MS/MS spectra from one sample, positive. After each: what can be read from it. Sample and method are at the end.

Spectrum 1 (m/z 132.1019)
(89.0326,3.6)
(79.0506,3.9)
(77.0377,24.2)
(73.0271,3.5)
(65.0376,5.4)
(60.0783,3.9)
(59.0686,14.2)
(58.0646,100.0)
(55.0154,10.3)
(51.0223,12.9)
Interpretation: Ion formula C6H14NO2+; adduct and structure open. This scan alone may not settle the call. Estimated probability 0.98. Retention time: 3.2 min.
Chance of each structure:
- 26% Alanine betaine, CC(C(=O)[O-])[N+](C)(C)C as [M+H]+
- 5% (2-methoxy-2-oxoethyl)-trimethylazanium, COC(=O)C[N+](C)(C)C as [M]+
- 4% Beta-alanine betaine, C[N+](C)(C)CCC(=O)[O-] as [M+H]+
- 3% (3-hydroxy-2-oxopropyl)-trimethylazanium, C[N+](C)(C)CC(=O)CO as [M]+
- 62% other
Fragment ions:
- 65.0376 C5H5+ loss of CH9NO2
- 58.0646 C3H8N+ loss of C3H6O2
- 51.0223 C4H3+ loss of C2H11NO2

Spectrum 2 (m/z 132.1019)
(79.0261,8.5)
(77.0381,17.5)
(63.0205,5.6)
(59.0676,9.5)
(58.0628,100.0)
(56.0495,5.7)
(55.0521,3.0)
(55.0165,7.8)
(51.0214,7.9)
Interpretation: Ion formula C6H14NO2+; adduct and structure open. This scan alone may not settle the call. Much of the strong signal is not assigned to this ion. Retention time: 2.9 min.

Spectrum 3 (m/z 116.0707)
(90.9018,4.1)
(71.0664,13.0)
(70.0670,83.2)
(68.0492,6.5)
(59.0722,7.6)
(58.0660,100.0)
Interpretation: Likely Proline, O=C(O)C1CCCN1 (C5H9NO2, [M+H]+). Likely class: Carboxylic acids and derivatives. Estimated probability 0.88. Retention time: 2.8 min.
Chance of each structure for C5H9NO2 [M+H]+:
- 88% Proline, O=C(O)C1CCCN1
- 12% other
Fragment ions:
- 68.0492 C4H6N+ loss of CH4O2
- 58.0660 C3H8N+ loss of C2H2O2

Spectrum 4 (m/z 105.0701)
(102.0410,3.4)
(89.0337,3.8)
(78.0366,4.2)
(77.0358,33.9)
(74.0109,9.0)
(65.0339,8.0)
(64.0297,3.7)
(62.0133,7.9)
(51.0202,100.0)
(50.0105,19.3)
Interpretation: Ion formula probably C8H9+. This scan alone may not settle the call. Much of the strong signal is not assigned to this ion. Retention time: 3.1 min.

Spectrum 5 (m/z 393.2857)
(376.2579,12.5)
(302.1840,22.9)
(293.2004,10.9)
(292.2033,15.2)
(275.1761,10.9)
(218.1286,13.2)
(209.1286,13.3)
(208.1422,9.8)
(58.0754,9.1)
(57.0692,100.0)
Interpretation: [M+NH4]+ of C21H33N3O3; best candidate, uncertain: CC(C)(C)C(=O)Nc1cc(NC(=O)C(C)(C)C)cc(NC(=O)C(C)(C)C)c1. Estimated probability 0.69. Retention time: 3.2 min.
Chance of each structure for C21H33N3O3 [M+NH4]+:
- 69% CC(C)(C)C(=O)Nc1cc(NC(=O)C(C)(C)C)cc(NC(=O)C(C)(C)C)c1
- 4% CC(C)(C)C(=O)Nc1cccc(NC(=O)C(C)(C)C)c1NC(=O)C(C)(C)C
- 27% other
Fragment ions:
- 376.2579 C21H34N3O3+ loss of NH3
- 293.2004 C20H25N2+
- 292.2033 C16H26N3O2+
- 275.1761 C16H23N2O2+
- 218.1286 C12H16N3O+
- 209.1286 C11H17N2O2+
- 208.1422 C11H18N3O+
- 57.0692 C4H9+

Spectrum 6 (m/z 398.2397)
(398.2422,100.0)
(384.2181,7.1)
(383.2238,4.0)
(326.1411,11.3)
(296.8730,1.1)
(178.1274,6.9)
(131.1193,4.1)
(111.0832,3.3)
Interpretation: Ion formula C21H33N3NaO3+; adduct and structure open. Another ion of the same compound would help confirm this. Retention time: 3.3 min.

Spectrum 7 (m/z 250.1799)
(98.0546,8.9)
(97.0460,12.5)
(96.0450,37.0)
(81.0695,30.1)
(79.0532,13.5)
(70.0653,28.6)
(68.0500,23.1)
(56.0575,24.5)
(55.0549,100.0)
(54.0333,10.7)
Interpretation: C15H24NO2+; most likely C15H23NO2 as [M+H]+. No structure assigned. Estimated probability 0.87. Retention time: 3.3 min.
Chance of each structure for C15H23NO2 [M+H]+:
- 22% 1-(2,3-dihydro-1H-pyrrol-1-yl)-2-methyldec-8-ene-1,3-dione, CC=CCCCCC(=O)C(C)C(=O)N1C=CCC1
- 78% other
Fragment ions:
- 96.0450 C5H6NO+
- 81.0695 C6H9+
- 79.0532 C6H7+
- 70.0653 C4H8N+
- 68.0500 C4H6N+
- 55.0549 C4H7+
- 54.0333 C3H4N+

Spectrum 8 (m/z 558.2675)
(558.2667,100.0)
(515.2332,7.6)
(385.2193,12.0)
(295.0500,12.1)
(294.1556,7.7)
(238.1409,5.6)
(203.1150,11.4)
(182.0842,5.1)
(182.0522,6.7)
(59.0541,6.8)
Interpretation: Not annotated. Retention time: 3.3 min.

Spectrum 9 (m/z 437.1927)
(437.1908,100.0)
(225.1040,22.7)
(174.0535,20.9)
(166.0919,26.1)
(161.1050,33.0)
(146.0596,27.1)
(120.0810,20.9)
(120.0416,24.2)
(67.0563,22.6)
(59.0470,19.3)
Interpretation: Unknown. Retention time: 3.3 min.

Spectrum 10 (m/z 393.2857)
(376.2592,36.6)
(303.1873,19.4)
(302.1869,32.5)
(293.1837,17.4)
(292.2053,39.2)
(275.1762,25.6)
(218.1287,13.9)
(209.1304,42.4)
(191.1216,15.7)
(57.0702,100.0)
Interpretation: [M+NH4]+ of C21H33N3O3; best candidate, uncertain: CC(C)(C)C(=O)Nc1cc(NC(=O)C(C)(C)C)cc(NC(=O)C(C)(C)C)c1. Estimated probability 0.70. Retention time: 3.3 min.
Chance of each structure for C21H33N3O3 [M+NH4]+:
- 70% CC(C)(C)C(=O)Nc1cc(NC(=O)C(C)(C)C)cc(NC(=O)C(C)(C)C)c1
- 4% CC(C)(C)C(=O)Nc1cccc(NC(=O)C(C)(C)C)c1NC(=O)C(C)(C)C
- 26% other
Fragment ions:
- 376.2592 C21H34N3O3+ loss of NH3
- 293.1837 C16H25N2O3+
- 275.1762 C16H23N2O2+
- 218.1287 C12H16N3O+
- 209.1304 C16H17+
- 57.0702 C4H9+

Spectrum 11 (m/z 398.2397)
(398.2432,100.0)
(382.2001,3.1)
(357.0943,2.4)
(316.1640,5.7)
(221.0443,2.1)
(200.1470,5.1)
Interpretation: Ion formula probably C21H33N3NaO3+. Another ion of the same compound would help confirm this. Retention time: 3.3 min.

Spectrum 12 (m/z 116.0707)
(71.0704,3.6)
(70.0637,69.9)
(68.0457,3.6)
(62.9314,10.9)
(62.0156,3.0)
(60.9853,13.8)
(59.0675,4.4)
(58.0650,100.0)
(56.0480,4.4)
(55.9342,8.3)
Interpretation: Likely Proline, O=C(O)C1CCCN1 (C5H9NO2, [M+H]+). This scan alone may not settle the call. Estimated probability 0.73. Retention time: 2.8 min.
Chance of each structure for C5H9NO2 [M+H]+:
- 73% Proline, O=C(O)C1CCCN1
- 3% C[N+]1(C)CC1C(=O)[O-] (in silico)
- 24% other
Fragment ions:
- 70.0637 C4H8N+ pyrrolinium (proline/pyrrolidine immonium)
- 58.0650 C3H8N+ loss of C2H2O2
- 56.0480 C3H6N+ loss of C2H4O2

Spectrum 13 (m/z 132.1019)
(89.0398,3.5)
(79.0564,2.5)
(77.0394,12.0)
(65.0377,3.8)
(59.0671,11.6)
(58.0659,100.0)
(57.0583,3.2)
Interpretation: Ion formula C6H14NO2+; adduct and structure open. This scan alone may not settle the call. Estimated probability 0.94. Retention time: 3.0 min.
Chance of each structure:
- 24% Alanine betaine, CC(C(=O)[O-])[N+](C)(C)C as [M+H]+
- 5% (2-methoxy-2-oxoethyl)-trimethylazanium, COC(=O)C[N+](C)(C)C as [M]+
- 4% Beta-alanine betaine, C[N+](C)(C)CCC(=O)[O-] as [M+H]+
- 3% (3-hydroxy-2-oxopropyl)-trimethylazanium, C[N+](C)(C)CC(=O)CO as [M]+
- 64% other
Fragment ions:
- 58.0659 C3H8N+ loss of C3H6O2

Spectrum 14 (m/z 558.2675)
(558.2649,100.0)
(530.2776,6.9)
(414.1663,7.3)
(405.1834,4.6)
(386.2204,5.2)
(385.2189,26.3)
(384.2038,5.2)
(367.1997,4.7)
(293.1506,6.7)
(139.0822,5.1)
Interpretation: Neutral losses: CO to 530.2776. Retention time: 3.3 min.

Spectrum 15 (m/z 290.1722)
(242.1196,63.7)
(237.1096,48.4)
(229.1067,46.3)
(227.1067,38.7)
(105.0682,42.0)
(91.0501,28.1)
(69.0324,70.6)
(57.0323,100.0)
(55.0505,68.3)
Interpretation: Ion formula probably C15H25NNaO3+. Another ion of the same compound would help confirm this. Estimated probability 0.68. Retention time: 2.8 min.
Fragment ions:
- 57.0323 C3H5O+

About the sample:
The study covers: Scopulariopsis sp, Beauveria sp.
Acquired on: 6545 Quadrupole Time-of-Flight
Extract: ethyl acetate
Strain: CMB-F638
Material: fungal culture extract
Project: FISH LIBRARY Lipodepsipeptides
